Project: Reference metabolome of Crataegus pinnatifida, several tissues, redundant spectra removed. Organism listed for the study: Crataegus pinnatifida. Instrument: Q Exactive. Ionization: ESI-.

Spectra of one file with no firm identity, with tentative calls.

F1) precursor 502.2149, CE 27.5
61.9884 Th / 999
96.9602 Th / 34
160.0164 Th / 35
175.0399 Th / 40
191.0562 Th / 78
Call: Ranked ion formulas (unconfirmed): C19H36NO14- 0.37.

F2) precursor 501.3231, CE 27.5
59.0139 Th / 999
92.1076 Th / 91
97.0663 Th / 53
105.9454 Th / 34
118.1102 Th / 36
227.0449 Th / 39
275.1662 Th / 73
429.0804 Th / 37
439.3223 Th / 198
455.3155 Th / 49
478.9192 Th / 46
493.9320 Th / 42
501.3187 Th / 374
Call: Ranked ion formulas (unconfirmed): C30H45O6- 0.57. If C30H45O6-: main product ions: 455.3155 C29H43O4-, 439.3223 C29H43O3-, 275.1662 C17H23O3-, 97.0663 C6H9O-, 59.0139 C2H3O2-.

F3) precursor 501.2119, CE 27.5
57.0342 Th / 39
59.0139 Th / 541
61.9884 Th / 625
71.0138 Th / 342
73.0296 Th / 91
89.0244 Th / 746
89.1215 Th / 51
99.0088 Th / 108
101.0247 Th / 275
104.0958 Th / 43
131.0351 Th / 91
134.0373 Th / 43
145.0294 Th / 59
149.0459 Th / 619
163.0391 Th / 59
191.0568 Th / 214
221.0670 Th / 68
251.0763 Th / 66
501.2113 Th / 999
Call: By mass alone: 149.0459 C5H9O5-, 131.0351 C5H7O4-, 101.0247 C4H5O3-, 99.0088 C4H3O3-, 89.0244 C3H5O3-, 73.0296 C3H5O2-, 71.0138 C3H3O2-, 59.0139 C2H3O2-, 57.0342 C3H5O-.

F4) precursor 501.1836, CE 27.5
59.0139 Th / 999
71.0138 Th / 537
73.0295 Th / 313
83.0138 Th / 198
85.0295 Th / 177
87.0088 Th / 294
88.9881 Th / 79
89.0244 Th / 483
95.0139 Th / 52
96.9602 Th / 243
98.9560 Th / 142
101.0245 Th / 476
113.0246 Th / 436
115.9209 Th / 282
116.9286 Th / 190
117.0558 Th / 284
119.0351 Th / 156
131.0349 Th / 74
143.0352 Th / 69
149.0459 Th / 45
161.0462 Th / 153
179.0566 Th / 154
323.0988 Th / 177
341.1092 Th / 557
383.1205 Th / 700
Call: By mass alone: 161.0462 C6H9O5-, 143.0352 C6H7O4-, 131.0349 C5H7O4-, 119.0351 C4H7O4-, 117.0558 C5H9O3-, 113.0246 C5H5O3-, 101.0245 C4H5O3-, 95.0139 C5H3O2-, 89.0244 C3H5O3-, 87.0088 C3H3O3-, 85.0295 C4H5O2-, 83.0138 C4H3O2-, 73.0295 C3H5O2-, 71.0138 C3H3O2-, 59.0139 C2H3O2-.

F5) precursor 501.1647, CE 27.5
59.0138 Th / 117 C2H3O2-
61.9883 Th / 39
71.0137 Th / 88 C3H3O2-
85.0295 Th / 35
89.0243 Th / 54 C3H5O3-
96.9601 Th / 39
101.0244 Th / 53 C4H5O3-
113.0247 Th / 34
122.0611 Th / 181 C7H8NO-
163.0641 Th / 123 C6H12ClN2O-
166.0505 Th / 38
191.0558 Th / 32
195.0538 Th / 124 C6H12ClN2O3-
267.1159 Th / 43 C15H20ClO2-
285.1247 Th / 999 C16H17N2O3-
441.1978 Th / 74
465.1894 Th / 94 C22H29N2O9- (HCl lost)
Call: Ion C22H30ClN2O9-, likely [M+Cl]- of C22H30N2O9; structure open. (p = 0.87)

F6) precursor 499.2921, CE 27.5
59.0139 Th / 662 C2H3O2-
71.0139 Th / 182 C3H3O2-
73.0296 Th / 130 C3H5O2-
85.0298 Th / 38
89.0246 Th / 38
101.0248 Th / 32
113.0245 Th / 119 C5H5O3-
273.2223 Th / 123 C19H29O-
277.1878 Th / 35
277.2177 Th / 999 C18H29O2-
291.2334 Th / 434 C19H31O2-
301.2177 Th / 75 C20H29O2-
319.2278 Th / 129 C20H31O3-
Call: Best ion formula, uncertain: C26H43O9-. (p = 0.54)

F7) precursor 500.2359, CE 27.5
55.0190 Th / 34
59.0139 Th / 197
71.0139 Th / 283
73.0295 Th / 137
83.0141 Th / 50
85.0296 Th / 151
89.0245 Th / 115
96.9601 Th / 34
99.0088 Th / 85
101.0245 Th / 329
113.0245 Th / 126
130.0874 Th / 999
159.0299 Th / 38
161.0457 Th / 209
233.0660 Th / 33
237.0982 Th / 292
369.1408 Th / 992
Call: By mass alone: 161.0457 C6H9O5-, 130.0874 C6H12NO2-, 113.0245 C5H5O3-, 101.0245 C4H5O3-, 99.0088 C4H3O3-, 89.0245 C3H5O3-, 85.0296 C4H5O2-, 73.0295 C3H5O2-, 71.0139 C3H3O2-, 59.0139 C2H3O2-.

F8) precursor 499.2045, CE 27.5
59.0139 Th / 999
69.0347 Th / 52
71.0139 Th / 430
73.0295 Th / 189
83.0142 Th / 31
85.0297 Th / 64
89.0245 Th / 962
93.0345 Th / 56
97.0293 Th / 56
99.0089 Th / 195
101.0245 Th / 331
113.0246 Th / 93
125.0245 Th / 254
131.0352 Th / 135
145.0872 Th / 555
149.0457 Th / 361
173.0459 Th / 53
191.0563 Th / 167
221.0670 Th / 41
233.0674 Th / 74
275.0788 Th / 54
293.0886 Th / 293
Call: By mass alone: 173.0459 C7H9O5-, 149.0457 C5H9O5-, 145.0872 C7H13O3-, 131.0352 C5H7O4-, 125.0245 C6H5O3-, 113.0246 C5H5O3-, 101.0245 C4H5O3-, 99.0089 C4H3O3-, 97.0293 C5H5O2-, 93.0345 C6H5O-, 89.0245 C3H5O3-, 85.0297 C4H5O2-, 73.0295 C3H5O2-, 71.0139 C3H3O2-, 69.0347 C4H5O-, 59.0139 C2H3O2-. Ranked ion formulas (unconfirmed): C21H31N4O10- 0.41; C20H35O14- 0.18.

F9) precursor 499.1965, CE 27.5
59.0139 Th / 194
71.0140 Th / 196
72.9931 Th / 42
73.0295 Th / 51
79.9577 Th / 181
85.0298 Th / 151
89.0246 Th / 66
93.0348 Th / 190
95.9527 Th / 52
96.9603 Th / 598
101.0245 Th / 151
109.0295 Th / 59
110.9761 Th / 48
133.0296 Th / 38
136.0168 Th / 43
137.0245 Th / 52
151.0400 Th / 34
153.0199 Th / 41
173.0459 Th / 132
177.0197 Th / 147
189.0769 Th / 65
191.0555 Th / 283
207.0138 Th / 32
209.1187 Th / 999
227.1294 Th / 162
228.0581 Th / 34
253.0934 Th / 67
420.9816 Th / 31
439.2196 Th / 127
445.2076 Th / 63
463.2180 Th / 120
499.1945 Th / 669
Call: By mass alone: 173.0459 C7H9O5-, 109.0295 C6H5O2-, 101.0245 C4H5O3-, 93.0348 C6H5O-, 89.0246 C3H5O3-, 85.0298 C4H5O2-, 73.0295 C3H5O2-, 71.0140 C3H3O2-, 59.0139 C2H3O2-. Ranked ion formulas (unconfirmed): C19H35N2O11S- 0.09.

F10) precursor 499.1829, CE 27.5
59.0139 Th / 929 C2H3O2-
61.9885 Th / 118
71.0138 Th / 236 C3H3O2-
83.0143 Th / 33
85.0299 Th / 139 C4H5O2-
89.0244 Th / 190 C3H5O3-
93.0347 Th / 33
101.0249 Th / 94 C4H5O3-
113.0249 Th / 47 C5H5O3-
119.0356 Th / 38
132.0219 Th / 145
133.0298 Th / 113 C8H5O2-
134.0374 Th / 435 C8H6O2-•
135.0453 Th / 156 C8H7O2-
147.0455 Th / 55 C9H7O2-
149.0610 Th / 107 C9H9O2-
160.0168 Th / 999
161.0252 Th / 238 C9H5O3-
173.0458 Th / 162 C7H9O5-
175.0400 Th / 886 C10H7O3-
176.0480 Th / 207 C10H8O3-•
177.0197 Th / 52 C9H5O4-
178.0275 Th / 32
179.0352 Th / 97 C9H7O4-
191.0564 Th / 380 C7H11O6-
191.0722 Th / 227 C11H11O3-
193.0508 Th / 518 C10H9O4-
235.0616 Th / 355 C12H11O5-
295.0825 Th / 115 C14H15O7-
323.1358 Th / 657 C13H23O9-
337.0945 Th / 51
425.1470 Th / 31
439.1609 Th / 100 C21H27O10- (C2H4O2 lost)
499.1826 Th / 786 C23H31O12- precursor
Call: Best ion formula, uncertain: C23H31O12-. (p = 0.61)

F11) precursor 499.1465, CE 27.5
59.0139 Th / 165 C2H3O2-
61.9883 Th / 270
67.0189 Th / 76 C4H3O-
68.9958 Th / 22
71.0139 Th / 160 C3H3O2-
73.0297 Th / 46 C3H5O2-
85.0295 Th / 76 C4H5O2-
87.0088 Th / 46 C3H3O3-
89.0245 Th / 83 C3H5O3-
93.0346 Th / 482 C6H5O-
96.9601 Th / 605
99.0092 Th / 22
101.0242 Th / 73 C4H5O3-
111.0085 Th / 22
111.0453 Th / 108 C6H7O2-
113.0247 Th / 63 C5H5O3-
117.0348 Th / 70 C8H5O-
119.0503 Th / 320 C8H7O-
133.0658 Th / 114 C9H9O-
137.0243 Th / 110 C7H5O3-
145.0296 Th / 378 C9H5O2-
155.0353 Th / 66 C7H7O4-
161.0609 Th / 293 C10H9O2-
163.0402 Th / 354 C9H7O3-
173.0455 Th / 676 C7H9O5-
177.0555 Th / 117 C10H9O3-
191.0559 Th / 99 C7H11O6-
205.0509 Th / 248 C11H9O4-
235.0618 Th / 39 C12H11O5-
265.0721 Th / 115 C13H13O6-
353.1094 Th / 127 C13H21O11-
438.2077 Th / 48
439.2119 Th / 84
499.1466 Th / 999 C22H27O13- precursor
Call: Best ion formula, uncertain: C22H27O13-. (p = 0.81)

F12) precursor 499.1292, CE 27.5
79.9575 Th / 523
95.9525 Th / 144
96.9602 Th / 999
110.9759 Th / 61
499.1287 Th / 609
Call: Ranked ion formulas (unconfirmed): C22H27O11S- 0.22; C23H23N4O7S- 0.21.

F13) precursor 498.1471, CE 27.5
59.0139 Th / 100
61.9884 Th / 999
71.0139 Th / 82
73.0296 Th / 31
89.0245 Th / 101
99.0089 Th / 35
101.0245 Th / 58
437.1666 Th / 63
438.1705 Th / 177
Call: By mass alone: 101.0245 C4H5O3-, 89.0245 C3H5O3-, 71.0139 C3H3O2-, 59.0139 C2H3O2-. Ranked ion formulas (unconfirmed): C29H25NO5P- 0.29.

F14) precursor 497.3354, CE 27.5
59.0139 Th / 45 C2H3O2-
71.0139 Th / 38
83.0502 Th / 97 C5H7O-
101.0245 Th / 37
134.0374 Th / 42
191.0566 Th / 105
225.1611 Th / 65 C12H21N2O2-
433.3184 Th / 42 C24H41N4O3- (CH2O2 + H2O lost)
451.3297 Th / 999 C24H43N4O4- (CH2O2 lost)
497.3313 Th / 56 C25H45N4O6- precursor
Call: Best ion formula, uncertain: C25H45N4O6-. (p = 0.74)

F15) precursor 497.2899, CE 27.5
59.0140 Th / 63 C2H3O2-
225.0924 Th / 136 C15H13O2-
337.1814 Th / 131 C22H25O3-
423.1496 Th / 33
453.3077 Th / 36
481.2610 Th / 50 C29H37O6- (CH4 lost)
497.2927 Th / 999 C30H41O6- precursor
Call: Best ion formula, uncertain: C30H41O6-. (p = 0.84).
Chance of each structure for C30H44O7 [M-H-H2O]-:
- Adynerin, COC1CC(OC2CCC3(C)C(CCC45OC46CCC(C4=CC(=O)OC4)C6(C)CCC35)C2)OC(C)C1O (0.20)
- something else (0.80)
